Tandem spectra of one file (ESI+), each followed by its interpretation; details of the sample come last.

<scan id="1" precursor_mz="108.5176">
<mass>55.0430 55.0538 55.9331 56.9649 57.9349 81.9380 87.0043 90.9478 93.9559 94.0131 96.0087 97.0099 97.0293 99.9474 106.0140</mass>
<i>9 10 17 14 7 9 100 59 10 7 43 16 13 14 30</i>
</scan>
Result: No formula scored well. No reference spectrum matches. RT = 9.1 min

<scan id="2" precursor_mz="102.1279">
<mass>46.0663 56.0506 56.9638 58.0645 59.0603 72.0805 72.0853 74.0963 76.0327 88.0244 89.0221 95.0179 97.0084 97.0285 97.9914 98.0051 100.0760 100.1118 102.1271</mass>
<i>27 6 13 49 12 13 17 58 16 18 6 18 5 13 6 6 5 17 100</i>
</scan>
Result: Tentatively Triethylamine, CCN(CC)CC (C6H15N, [M+H]+). RT = 9.1 min

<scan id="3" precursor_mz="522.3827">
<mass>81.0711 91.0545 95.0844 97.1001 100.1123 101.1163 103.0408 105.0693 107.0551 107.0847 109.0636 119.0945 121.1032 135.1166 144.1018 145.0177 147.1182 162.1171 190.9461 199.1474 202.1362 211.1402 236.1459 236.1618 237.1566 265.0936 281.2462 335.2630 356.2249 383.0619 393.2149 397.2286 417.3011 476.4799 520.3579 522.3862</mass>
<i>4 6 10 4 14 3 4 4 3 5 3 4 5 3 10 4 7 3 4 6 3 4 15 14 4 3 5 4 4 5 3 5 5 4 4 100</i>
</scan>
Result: Fragments with one fitting formula: 135.1166 C10H15+, 107.0847 C8H11+, 105.0693 C8H9+, 100.1123 C6H14N+, 91.0545 C7H7+. Commonly read as 91.0545 (benzyl or tropylium), though other structures fit. No formula scored well. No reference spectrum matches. RT = 9.1 min

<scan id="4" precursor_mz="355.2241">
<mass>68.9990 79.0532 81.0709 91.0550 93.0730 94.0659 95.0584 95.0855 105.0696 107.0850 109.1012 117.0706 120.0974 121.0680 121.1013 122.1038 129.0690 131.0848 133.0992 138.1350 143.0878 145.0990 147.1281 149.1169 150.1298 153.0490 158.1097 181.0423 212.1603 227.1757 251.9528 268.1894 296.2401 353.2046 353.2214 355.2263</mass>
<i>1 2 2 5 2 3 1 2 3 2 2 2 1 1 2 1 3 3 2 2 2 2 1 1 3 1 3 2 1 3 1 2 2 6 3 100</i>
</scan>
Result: Tentative composition C21H32NaO3+. RT = 9.1 min

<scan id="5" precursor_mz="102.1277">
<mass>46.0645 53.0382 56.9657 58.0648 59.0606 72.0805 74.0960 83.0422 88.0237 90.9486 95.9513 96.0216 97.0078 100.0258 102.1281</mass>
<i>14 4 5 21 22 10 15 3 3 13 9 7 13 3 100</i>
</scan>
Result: The ion is C6H16N+. A better scan would help confirm this. RT = 9.1 min

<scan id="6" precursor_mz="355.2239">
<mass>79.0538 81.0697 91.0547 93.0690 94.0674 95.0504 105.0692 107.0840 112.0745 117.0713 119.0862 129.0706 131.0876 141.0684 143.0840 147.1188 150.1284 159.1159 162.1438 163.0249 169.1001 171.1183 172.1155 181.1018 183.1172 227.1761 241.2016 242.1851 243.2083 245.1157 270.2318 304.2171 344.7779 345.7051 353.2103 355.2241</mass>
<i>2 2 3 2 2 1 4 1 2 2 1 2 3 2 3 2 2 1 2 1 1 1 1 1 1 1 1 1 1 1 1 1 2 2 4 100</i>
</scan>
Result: Likely formula C21H32O3 ([M+Na]+, ion C21H32NaO3+). RT = 9.1 min

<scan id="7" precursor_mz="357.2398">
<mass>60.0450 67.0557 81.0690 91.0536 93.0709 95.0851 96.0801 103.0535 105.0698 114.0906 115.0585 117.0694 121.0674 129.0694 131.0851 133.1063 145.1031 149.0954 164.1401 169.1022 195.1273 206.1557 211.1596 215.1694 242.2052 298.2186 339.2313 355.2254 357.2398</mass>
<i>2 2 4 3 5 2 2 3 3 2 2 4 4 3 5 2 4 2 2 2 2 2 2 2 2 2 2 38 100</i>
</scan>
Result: Tentative composition C21H34NaO3+. A better scan would help confirm this. RT = 9.1 min

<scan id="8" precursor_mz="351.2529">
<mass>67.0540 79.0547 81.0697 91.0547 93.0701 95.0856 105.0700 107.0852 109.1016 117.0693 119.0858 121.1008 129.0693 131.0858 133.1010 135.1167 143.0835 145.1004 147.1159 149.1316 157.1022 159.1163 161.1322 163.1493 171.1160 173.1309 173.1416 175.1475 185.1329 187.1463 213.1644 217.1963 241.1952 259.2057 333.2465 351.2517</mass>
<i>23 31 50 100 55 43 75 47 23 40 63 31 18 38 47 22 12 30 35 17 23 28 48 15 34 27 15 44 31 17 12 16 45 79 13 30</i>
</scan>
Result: Tentatively the lipid MG 18:4 (C21H34O4, [M+H]+). Confidence 0.68. RT = 9.2 min.
Assigned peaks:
351.2517: precursor
259.2057: C18H27O+ (loss of C3H8O3)
241.1952: C18H25+
217.1963: C16H25+
185.1329: C14H17+
175.1475: C13H19+
171.1160: C13H15+
161.1322: C12H17+
159.1163: C12H15+
149.1316: C11H17+
147.1159: C11H15+
145.1004: C11H13+
135.1167: C10H15+
133.1010: C10H13+
131.0858: C10H11+
129.0693: C10H9+
121.1008: C9H13+
119.0858: C9H11+
117.0693: C9H9+
109.1016: C8H13+
107.0852: C8H11+
105.0700: C8H9+
95.0856: C7H11+
93.0701: C7H9+
91.0547: C7H7+
81.0697: C6H9+
79.0547: C6H7+
67.0540: C5H7+

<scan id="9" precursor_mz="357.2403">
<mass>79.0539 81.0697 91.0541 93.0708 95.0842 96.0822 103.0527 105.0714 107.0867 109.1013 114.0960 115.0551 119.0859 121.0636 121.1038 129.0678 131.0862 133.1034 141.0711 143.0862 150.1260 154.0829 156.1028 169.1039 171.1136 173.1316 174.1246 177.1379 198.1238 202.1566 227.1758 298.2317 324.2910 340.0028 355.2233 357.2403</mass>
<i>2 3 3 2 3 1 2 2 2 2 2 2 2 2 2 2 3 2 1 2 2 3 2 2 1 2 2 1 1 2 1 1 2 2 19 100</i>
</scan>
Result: Tentative composition C21H34NaO3+. A better scan would help confirm this. RT = 9.2 min

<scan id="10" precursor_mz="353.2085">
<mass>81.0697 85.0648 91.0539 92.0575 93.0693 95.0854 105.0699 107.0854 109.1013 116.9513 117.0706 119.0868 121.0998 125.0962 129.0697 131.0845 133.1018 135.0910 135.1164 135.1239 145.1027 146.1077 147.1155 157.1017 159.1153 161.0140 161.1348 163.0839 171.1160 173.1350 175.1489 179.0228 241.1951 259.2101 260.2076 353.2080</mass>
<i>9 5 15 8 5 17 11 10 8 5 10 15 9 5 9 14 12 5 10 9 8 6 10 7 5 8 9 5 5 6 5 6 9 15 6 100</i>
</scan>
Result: Tentative composition C21H30NaO3+. Confidence 0.69. RT = 9.2 min.
Assigned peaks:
353.2080: precursor
241.1951: C18H25+
175.1489: C13H19+
171.1160: C13H15+
157.1017: C12H13+
135.1164: C10H15+
133.1018: C10H13+
131.0845: C10H11+
129.0697: C10H9+
125.0962: C8H13O+
117.0706: C9H9+
109.1013: C8H13+
107.0854: C8H11+
105.0699: C8H9+
95.0854: C7H11+
93.0693: C7H9+
91.0539: C7H7+
85.0648: C5H9O+
81.0697: C6H9+

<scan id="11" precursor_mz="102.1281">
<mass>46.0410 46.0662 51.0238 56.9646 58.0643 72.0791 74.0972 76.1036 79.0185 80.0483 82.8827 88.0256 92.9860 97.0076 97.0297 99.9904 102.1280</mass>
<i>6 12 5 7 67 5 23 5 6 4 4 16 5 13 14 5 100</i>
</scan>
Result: Tentatively Triethylamine, CCN(CC)CC (C6H15N, [M+H]+). Confidence 0.63. RT = 9.2 min.
Structure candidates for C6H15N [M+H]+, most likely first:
0.63 Triethylamine, CCN(CC)CC
0.37 something else
Assigned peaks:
102.1280: precursor
74.0972: C4H12N+ (loss of C2H4)
58.0643: C3H8N+ (loss of C3H8)

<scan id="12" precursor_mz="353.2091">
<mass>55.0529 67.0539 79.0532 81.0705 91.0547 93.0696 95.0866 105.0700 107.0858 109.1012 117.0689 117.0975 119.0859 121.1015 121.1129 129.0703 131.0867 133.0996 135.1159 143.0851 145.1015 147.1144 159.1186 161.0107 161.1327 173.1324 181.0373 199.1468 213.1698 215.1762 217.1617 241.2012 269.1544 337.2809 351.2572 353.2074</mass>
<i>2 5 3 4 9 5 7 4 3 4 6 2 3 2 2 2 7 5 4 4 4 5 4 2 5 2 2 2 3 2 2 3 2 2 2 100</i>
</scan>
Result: Tentative composition C21H30NaO3+. A better scan would help confirm this. Confidence 0.85. RT = 9.2 min.
Structure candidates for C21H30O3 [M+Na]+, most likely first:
0.18 21-hydroxyprogesterone64-85-7, CC12CCC(=O)C=C1CCC1C2CCC2(C)C(C(=O)CO)CCC12
0.04 6beta-hydroxyprogesterone, CC(=O)C1CCC2C3CC(O)C4=CC(=O)CCC4(C)C3CCC12C
0.78 something else
Assigned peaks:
353.2074: precursor
269.1544: C18H21O2+ (loss of C3H9NaO)
173.1324: C13H17+
161.1327: C12H17+
145.1015: C11H13+
143.0851: C11H11+
135.1159: C10H15+
129.0703: C10H9+
121.1015: C9H13+
119.0859: C9H11+
117.0689: C9H9+
109.1012: C8H13+
107.0858: C8H11+
105.0700: C8H9+
93.0696: C7H9+
91.0547: C7H7+
81.0705: C6H9+
67.0539: C5H7+

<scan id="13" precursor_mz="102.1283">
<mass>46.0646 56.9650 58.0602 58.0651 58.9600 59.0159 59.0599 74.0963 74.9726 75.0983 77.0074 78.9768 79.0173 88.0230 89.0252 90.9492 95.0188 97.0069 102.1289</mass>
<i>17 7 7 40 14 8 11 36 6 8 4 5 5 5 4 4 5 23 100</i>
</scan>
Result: Mass differences fit C2H4 to 74.0963. Fragments with one fitting formula: 74.0963 C4H12N+, 58.0651 C3H8N+, 46.0646 C2H8N+. No formula scored well. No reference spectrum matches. RT = 9.2 min

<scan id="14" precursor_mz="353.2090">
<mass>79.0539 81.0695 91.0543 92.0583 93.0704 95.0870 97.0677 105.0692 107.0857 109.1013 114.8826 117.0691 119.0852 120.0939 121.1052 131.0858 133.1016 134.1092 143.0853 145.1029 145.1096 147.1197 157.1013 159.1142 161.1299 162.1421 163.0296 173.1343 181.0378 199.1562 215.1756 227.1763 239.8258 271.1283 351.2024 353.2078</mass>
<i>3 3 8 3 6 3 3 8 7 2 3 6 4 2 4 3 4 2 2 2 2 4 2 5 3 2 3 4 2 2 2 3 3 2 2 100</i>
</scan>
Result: Tentative composition C21H30NaO3+. Confidence 0.69. RT = 9.2 min.
Structure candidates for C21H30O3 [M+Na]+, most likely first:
0.10 21-hydroxyprogesterone64-85-7, CC12CCC(=O)C=C1CCC1C2CCC2(C)C(C(=O)CO)CCC12
0.03 16alpha-hydroxyprogesterone, CC(=O)C1C(O)CC2C3CCC4=CC(=O)CCC4(C)C3CCC21C
0.87 something else
Assigned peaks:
157.1013: C12H13+
143.0853: C11H11+
134.1092: C10H14+•
133.1016: C10H13+
131.0858: C10H11+
120.0939: C9H12+•
119.0852: C9H11+
117.0691: C9H9+
109.1013: C8H13+
107.0857: C8H11+
105.0692: C8H9+
93.0704: C7H9+
91.0543: C7H7+
81.0695: C6H9+
79.0539: C6H7+

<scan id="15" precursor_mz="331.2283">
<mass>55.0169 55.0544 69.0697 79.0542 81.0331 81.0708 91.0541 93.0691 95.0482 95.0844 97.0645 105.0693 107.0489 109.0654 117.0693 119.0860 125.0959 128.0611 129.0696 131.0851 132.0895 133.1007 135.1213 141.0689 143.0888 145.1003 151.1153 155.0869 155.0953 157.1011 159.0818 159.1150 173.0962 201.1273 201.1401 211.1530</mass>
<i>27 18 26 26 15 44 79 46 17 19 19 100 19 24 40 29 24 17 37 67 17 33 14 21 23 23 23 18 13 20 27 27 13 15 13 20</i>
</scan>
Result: Likely formula C21H30O3 ([M+H]+, ion C21H31O3+). Confidence 0.71. RT = 9.2 min.
Assigned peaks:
201.1273: C14H17O+
173.0962: C12H13O+
157.1011: C12H13+
145.1003: C11H13+
141.0689: C11H9+
133.1007: C10H13+
131.0851: C10H11+
129.0696: C10H9+
128.0611: C10H8+•
125.0959: C8H13O+
119.0860: C9H11+
117.0693: C9H9+
109.0654: C7H9O+
107.0489: C7H7O+
105.0693: C8H9+
97.0645: C6H9O+
95.0482: C6H7O+
93.0691: C7H9+
91.0541: C7H7+
81.0708: C6H9+
81.0331: C5H5O+
79.0542: C6H7+
69.0697: C5H9+
55.0544: C4H7+
55.0169: C3H3O+

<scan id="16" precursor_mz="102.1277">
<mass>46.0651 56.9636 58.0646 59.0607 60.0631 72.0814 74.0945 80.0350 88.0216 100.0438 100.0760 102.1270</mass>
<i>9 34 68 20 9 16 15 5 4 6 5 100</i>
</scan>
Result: Likely formula C6H15N ([M+H]+, ion C6H16N+). Likely class: Organonitrogen compounds. A better scan would help confirm this. Confidence 0.91. RT = 9.2 min.
Structure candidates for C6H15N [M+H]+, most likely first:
0.46 Triethylamine, CCN(CC)CC
0.54 something else
Assigned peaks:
102.1270: precursor
72.0814: C4H10N+ (loss of C2H6)
58.0646: C3H8N+ (loss of C3H8)
46.0651: C2H8N+ (loss of C4H8)

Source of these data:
Organism or sample type: Dictyotales
MS platform: UHPLC-ESI-MS qTof
Preparation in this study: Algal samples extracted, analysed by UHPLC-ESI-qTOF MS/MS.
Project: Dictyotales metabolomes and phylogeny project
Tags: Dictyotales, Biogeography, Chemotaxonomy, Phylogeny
